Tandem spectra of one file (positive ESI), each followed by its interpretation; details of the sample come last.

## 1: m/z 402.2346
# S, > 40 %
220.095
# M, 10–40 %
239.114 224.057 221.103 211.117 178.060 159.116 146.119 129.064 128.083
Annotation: Unassigned. Observed at 151 s.

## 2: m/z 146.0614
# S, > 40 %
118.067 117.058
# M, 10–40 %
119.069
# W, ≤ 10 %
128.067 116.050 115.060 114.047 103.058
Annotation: Neutral losses: CO to 118.067. Small ions: 118.067 C8H8N+. Observed at 184 s.

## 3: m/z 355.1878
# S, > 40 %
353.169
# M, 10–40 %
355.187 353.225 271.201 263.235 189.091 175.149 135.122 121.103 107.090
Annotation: Best ion formula, uncertain: C20H28NaO4+. This scan alone may not settle the call. Much of the strong signal is not assigned to this ion. Observed at 272 s.

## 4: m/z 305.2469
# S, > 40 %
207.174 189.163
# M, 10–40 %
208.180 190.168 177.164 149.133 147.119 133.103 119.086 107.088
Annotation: Small ions: 149.133 C11H17+, 119.086 C9H11+. Observed at 276 s.

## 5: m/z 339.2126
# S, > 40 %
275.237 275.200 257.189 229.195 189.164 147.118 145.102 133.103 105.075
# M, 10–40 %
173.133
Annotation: Neutral losses: CH2O2 + H2O to 275.200. Small ions: 147.118 C11H15+, 145.102 C11H13+. Observed at 277 s.

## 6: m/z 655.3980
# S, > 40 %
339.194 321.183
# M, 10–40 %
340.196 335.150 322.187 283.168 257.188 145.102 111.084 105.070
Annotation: Small ions: 145.102 C11H13+. Observed at 343 s.

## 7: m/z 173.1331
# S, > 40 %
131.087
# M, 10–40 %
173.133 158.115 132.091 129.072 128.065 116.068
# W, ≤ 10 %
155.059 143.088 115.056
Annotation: Formula candidates: C13H17+ (44% of fragment height). If C13H17+: fragment formulas: 131.087 C10H11+, 129.072 C10H9+, 115.056 C9H7+. Neutral losses: C3H6 to 131.087. Observed at 398 s.

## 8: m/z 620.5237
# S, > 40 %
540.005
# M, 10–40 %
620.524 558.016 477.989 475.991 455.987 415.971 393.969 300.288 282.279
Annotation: Best ion formula, uncertain: C38H70NO5+. Much of the strong signal is not assigned to this ion. Observed at 444 s.

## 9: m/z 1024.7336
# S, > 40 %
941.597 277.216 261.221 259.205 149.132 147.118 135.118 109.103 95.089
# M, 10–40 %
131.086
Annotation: Small ions: 147.118 C11H15+, 135.118 C10H15+, 131.086 C10H11+. Observed at 520 s.

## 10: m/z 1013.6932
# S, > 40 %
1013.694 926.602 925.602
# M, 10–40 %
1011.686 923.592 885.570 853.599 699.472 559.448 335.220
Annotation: No confident match or formula. Observed at 525 s.

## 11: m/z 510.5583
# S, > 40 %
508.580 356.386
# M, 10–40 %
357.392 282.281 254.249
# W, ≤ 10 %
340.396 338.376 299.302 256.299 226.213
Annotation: Best ion formula, uncertain: C34H72NO+. This scan alone may not settle the call. Much of the strong signal is not assigned to this ion. Observed at 581 s.

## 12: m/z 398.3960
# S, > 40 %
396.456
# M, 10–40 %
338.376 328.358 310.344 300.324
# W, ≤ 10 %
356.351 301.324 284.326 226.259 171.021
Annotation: Best ion formula, uncertain: C25H52NO2+. This scan alone may not settle the call. Much of the strong signal is not assigned to this ion. Observed at 606 s.

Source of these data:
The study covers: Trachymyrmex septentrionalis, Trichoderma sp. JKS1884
MS platform: maXis
Sample metadata: treatment: Trichoderma sp. JKS1884; extract: dichloromethane:methanol 2:1; time: day 0; material: fungus garden
Title: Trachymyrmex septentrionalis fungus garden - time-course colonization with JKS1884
Keywords: Fungal garden, Ants, Trachymyrmex septentrionalis, Fungus-growing ants, Trichoderma sp.
